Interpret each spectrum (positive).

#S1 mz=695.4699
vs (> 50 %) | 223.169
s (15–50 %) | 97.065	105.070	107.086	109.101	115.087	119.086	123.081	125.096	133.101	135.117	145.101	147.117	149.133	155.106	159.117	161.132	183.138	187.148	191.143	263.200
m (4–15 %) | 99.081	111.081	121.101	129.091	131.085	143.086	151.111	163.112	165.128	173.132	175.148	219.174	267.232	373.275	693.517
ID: Fragments with one fitting formula: 161.132 C12H17+, 159.117 C12H15+, 149.133 C11H17+, 147.117 C11H15+, 145.101 C11H13+, 143.086 C11H11+, 135.117 C10H15+, 133.101 C10H13+, 129.091 C7H13O2+, 123.081 C8H11O+, 121.101 C9H13+, 119.086 C9H11+, 115.087 C5H11N2O+, 111.081 C7H11O+, 109.101 C8H13+, 107.086 C8H11+, 105.070 C8H9+, 99.081 C6H11O+, 97.065 C6H9O+. Candidate ion formulas, none certain: C35H63N6O8+ 0.11. Elutes at 17.6 min.

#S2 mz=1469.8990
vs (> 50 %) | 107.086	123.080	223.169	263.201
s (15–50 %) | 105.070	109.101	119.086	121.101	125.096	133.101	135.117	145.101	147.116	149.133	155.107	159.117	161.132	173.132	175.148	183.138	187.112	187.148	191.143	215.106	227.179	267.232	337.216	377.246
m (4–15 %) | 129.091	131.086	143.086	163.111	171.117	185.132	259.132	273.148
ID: Fragments with one fitting formula: 161.132 C12H17+, 149.133 C11H17+, 143.086 C11H11+, 133.101 C10H13+, 131.086 C10H11+, 121.101 C9H13+, 119.086 C9H11+, 109.101 C8H13+, 107.086 C8H11+, 105.070 C8H9+. Elutes at 17.5 min.

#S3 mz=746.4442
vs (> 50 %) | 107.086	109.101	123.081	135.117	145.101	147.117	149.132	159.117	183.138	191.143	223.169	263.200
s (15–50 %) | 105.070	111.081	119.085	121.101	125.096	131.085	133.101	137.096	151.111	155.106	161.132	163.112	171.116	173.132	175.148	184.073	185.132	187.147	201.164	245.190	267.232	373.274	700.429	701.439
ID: Fragments with one fitting formula: 149.132 C11H17+, 147.117 C11H15+, 135.117 C10H15+, 133.101 C10H13+, 121.101 C9H13+, 119.085 C9H11+, 109.101 C8H13+, 107.086 C8H11+, 105.070 C8H9+. Elutes at 17.2 min.

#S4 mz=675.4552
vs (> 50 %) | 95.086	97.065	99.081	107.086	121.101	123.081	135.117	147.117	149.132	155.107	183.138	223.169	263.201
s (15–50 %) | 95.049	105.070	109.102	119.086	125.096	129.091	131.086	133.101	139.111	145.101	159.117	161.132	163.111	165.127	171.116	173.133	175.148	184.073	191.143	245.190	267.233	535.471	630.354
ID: Fragments with one fitting formula: 173.133 C13H17+, 149.132 C11H17+, 147.117 C11H15+, 145.101 C11H13+, 135.117 C10H15+, 133.101 C10H13+, 131.086 C10H11+, 121.101 C9H13+, 119.086 C9H11+, 109.102 C8H13+, 107.086 C8H11+, 105.070 C8H9+, 99.081 C6H11O+, 97.065 C6H9O+, 95.086 C7H11+, 95.049 C6H7O+. Elutes at 16.6 min.

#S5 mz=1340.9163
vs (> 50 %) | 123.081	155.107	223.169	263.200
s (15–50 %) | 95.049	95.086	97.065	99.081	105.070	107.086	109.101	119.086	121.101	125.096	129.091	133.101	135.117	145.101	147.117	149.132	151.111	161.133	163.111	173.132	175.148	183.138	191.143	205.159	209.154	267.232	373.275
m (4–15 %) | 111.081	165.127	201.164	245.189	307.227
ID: Ion C73H130NO20+, likely [M+NH4]+ of C73H126O20; structure open. Elutes at 16.8 min.
Annotated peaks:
- 373.275 C24H37O3+
- 307.227 C19H31O3+
- 267.232 C17H31O2+
- 209.154 C13H21O2+
- 205.159 C14H21O+
- 201.164 C15H21+
- 183.138 C11H19O2+
- 175.148 C13H19+
- 165.127 C11H17O+
- 163.111 C11H15O+
- 161.133 C12H17+
- 155.107 C9H15O2+
- 149.132 C11H17+
- 147.117 C11H15+
- 145.101 C11H13+
- 135.117 C10H15+
- 133.101 C10H13+
- 129.091 C7H13O2+
- 125.096 C8H13O+
- 123.081 C8H11O+
- 121.101 C9H13+
- 119.086 C9H11+
- 111.081 C7H11O+
- 109.101 C8H13+
- 107.086 C8H11+
- 105.070 C8H9+
- 99.081 C6H11O+
- 97.065 C6H9O+
- 95.086 C7H11+
- 95.049 C6H7O+

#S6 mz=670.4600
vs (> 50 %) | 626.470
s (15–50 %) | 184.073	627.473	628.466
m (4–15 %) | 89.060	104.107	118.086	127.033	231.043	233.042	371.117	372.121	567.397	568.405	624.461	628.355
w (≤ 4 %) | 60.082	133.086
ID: Fragments with one fitting formula: 118.086 C5H12NO2+, 104.107 C5H14NO+. Elutes at 17.1 min.

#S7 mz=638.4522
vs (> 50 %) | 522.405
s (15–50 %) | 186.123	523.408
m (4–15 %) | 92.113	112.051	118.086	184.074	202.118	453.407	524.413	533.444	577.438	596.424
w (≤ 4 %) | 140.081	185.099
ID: Fragments with one fitting formula: 118.086 C5H12NO2+, 112.051 C4H6N3O+. Elutes at 17.3 min.

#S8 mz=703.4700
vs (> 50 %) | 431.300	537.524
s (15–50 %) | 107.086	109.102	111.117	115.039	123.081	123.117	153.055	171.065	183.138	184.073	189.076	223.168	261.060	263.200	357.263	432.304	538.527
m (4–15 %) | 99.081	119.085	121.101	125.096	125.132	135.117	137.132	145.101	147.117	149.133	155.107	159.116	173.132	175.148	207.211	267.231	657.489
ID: Fragments with one fitting formula: 149.133 C11H17+, 147.117 C11H15+, 145.101 C11H13+, 137.132 C10H17+, 135.117 C10H15+, 125.132 C9H17+, 123.117 C9H15+, 121.101 C9H13+, 119.085 C9H11+, 115.039 C5H7O3+, 111.117 C8H15+, 109.102 C8H13+, 107.086 C8H11+, 99.081 C6H11O+. Elutes at 17.1 min.

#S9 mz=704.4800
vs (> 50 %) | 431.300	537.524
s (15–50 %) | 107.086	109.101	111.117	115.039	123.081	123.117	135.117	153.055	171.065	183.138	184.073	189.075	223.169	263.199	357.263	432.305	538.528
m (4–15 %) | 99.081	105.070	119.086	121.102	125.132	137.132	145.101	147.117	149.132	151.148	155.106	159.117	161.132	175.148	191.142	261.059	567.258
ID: Fragments with one fitting formula: 159.117 C12H15+, 147.117 C11H15+, 135.117 C10H15+, 123.117 C9H15+, 121.102 C9H13+, 119.086 C9H11+, 115.039 C5H7O3+, 111.117 C8H15+, 109.101 C8H13+, 107.086 C8H11+, 105.070 C8H9+, 99.081 C6H11O+. Elutes at 17.1 min.

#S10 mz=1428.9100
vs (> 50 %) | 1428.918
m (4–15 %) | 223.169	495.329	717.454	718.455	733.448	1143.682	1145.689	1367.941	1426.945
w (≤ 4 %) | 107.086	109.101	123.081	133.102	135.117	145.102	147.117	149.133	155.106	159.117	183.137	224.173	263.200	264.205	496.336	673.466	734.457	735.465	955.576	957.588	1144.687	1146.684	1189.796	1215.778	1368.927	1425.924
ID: Fragments with one fitting formula: 159.117 C12H15+, 149.133 C11H17+, 147.117 C11H15+, 145.102 C11H13+, 135.117 C10H15+, 133.102 C10H13+, 109.101 C8H13+, 107.086 C8H11+. Elutes at 17.0 min.

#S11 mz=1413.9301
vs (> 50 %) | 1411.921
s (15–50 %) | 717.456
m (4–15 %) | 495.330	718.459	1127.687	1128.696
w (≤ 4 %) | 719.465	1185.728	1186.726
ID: Tentative composition C78H132NaO20+. The selected precursor is its M+2 isotope peak. Elutes at 17.4 min.

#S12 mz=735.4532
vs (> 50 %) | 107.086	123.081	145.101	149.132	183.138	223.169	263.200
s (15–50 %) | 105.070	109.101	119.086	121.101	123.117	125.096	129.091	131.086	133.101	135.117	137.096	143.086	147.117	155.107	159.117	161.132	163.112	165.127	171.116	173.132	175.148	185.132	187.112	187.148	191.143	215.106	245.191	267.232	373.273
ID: Fragments with one fitting formula: 147.117 C11H15+, 145.101 C11H13+, 143.086 C11H11+, 135.117 C10H15+, 133.101 C10H13+, 131.086 C10H11+, 125.096 C8H13O+, 123.117 C9H15+, 121.101 C9H13+, 119.086 C9H11+, 109.101 C8H13+, 107.086 C8H11+, 105.070 C8H9+. Elutes at 16.6 min.

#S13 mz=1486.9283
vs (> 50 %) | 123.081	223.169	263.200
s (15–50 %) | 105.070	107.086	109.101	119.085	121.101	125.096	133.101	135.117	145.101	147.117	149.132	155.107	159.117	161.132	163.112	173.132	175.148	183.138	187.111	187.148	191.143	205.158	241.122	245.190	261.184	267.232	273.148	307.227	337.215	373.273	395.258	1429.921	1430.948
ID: Fragments with one fitting formula: 145.101 C11H13+, 135.117 C10H15+, 133.101 C10H13+, 121.101 C9H13+, 119.085 C9H11+, 109.101 C8H13+, 107.086 C8H11+, 105.070 C8H9+. Elutes at 16.8 min.

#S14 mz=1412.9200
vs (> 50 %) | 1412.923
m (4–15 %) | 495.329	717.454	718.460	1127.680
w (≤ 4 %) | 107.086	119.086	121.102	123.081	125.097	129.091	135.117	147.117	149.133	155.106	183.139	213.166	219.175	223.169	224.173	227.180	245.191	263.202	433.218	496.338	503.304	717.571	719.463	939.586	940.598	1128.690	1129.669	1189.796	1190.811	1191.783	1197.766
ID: Tentative composition C78H132NaO20+. The selected precursor is its M+1 isotope peak. Elutes at 16.7 min.

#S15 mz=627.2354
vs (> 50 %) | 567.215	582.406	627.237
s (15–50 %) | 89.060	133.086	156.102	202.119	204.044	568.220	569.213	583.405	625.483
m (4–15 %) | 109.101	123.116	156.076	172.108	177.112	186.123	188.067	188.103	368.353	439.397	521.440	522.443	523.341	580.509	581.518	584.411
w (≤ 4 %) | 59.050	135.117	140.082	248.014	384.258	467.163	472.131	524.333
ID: Neutral losses: C2H4O2 to 567.215. Fragments with one fitting formula: 109.101 C8H13+, 89.060 C4H9O2+. Often a marker: 89.060 (polyethylene glycol unit); isomers are possible. Elutes at 17.5 min.

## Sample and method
Organism or sample type: Theonella swinhoei
Mass spectrometer: Q Exactive
Preparation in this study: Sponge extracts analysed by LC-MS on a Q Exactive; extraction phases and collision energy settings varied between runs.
Material: sponge tissue
Data set: Theonella swinhoei (white chemotype)
